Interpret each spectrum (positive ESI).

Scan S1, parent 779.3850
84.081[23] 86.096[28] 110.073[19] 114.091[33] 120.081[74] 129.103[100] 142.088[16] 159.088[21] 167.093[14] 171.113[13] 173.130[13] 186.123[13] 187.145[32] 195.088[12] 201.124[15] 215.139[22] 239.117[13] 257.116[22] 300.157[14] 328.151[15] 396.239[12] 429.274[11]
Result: By mass alone: 120.081 C8H10N+, 86.096 C5H12N+, 84.081 C5H10N+. Possible markers: 120.081 (phenylalanine immonium), 86.096 (leucine or isoleucine immonium), 84.081 (lysine or pipecolate immonium). No formula scored well. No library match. Eluted at 277 s.

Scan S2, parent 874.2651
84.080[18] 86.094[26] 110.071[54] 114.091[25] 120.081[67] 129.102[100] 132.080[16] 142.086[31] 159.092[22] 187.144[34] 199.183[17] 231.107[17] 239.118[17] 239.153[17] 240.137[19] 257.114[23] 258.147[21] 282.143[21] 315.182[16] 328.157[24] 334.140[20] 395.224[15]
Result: By mass alone: 84.080 C5H10N+. Possible markers: 84.080 (lysine or pipecolate immonium). No formula scored well. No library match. Eluted at 279 s.

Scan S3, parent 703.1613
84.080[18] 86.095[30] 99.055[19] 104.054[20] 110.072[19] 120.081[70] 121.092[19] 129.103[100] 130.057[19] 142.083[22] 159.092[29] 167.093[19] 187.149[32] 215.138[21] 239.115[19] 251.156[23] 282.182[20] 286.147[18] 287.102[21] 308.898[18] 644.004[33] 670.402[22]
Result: By mass alone: 86.095 C5H12N+, 84.080 C5H10N+. Possible markers: 86.095 (leucine or isoleucine immonium), 84.080 (lysine or pipecolate immonium). No formula scored well. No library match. Eluted at 282 s.

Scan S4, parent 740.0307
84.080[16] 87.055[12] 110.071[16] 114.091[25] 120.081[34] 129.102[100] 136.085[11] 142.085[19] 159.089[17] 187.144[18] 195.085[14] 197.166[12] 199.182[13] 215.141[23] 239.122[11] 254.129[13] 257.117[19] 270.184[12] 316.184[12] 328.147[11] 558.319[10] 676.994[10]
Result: By mass alone: 120.081 C8H10N+, 87.055 C3H7N2O+, 84.080 C5H10N+. Possible markers: 120.081 (phenylalanine immonium), 84.080 (lysine or pipecolate immonium). No formula scored well. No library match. Eluted at 284 s.

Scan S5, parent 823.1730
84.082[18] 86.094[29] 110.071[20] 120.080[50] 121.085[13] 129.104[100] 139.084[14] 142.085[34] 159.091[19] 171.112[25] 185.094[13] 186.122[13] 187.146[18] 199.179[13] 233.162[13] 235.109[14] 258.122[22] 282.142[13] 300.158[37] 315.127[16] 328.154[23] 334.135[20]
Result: By mass alone: 129.104 C6H13N2O+, 84.082 C5H10N+. Possible markers: 84.082 (lysine or pipecolate immonium). No formula scored well. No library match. Eluted at 286 s.

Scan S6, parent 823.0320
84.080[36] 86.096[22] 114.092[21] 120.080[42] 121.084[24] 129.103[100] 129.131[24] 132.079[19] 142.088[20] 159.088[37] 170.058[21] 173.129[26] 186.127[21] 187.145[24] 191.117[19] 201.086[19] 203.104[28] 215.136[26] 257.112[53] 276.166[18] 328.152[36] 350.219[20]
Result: By mass alone: 142.088 C7H12NO2+, 86.096 C5H12N+, 84.080 C5H10N+. Possible markers: 86.096 (leucine or isoleucine immonium), 84.080 (lysine or pipecolate immonium). No formula scored well. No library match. Eluted at 287 s.

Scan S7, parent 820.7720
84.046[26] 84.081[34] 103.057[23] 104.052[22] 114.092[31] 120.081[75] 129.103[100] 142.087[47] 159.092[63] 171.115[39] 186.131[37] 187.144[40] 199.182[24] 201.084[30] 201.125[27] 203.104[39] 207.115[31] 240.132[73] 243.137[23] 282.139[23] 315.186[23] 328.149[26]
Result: By mass alone: 84.081 C5H10N+, 84.046 C4H6NO+. Possible markers: 84.081 (lysine or pipecolate immonium), 84.046 (glutamate or glutamine fragment). No formula scored well. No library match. Eluted at 289 s.

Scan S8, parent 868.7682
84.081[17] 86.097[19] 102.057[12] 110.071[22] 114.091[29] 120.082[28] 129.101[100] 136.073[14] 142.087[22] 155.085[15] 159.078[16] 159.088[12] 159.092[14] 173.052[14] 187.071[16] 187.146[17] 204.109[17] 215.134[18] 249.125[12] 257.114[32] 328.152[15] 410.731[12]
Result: By mass alone: 102.057 C4H8NO2+, 86.097 C5H12N+, 84.081 C5H10N+. Possible markers: 86.097 (leucine or isoleucine immonium), 84.081 (lysine or pipecolate immonium). No formula scored well. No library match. Eluted at 292 s.

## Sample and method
Mass spectrometer: maXis
Run type: blank
Method: RPLC positive mode, maXis impact HD
Data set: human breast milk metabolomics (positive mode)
Keywords: breast milk, prenatal, drugs
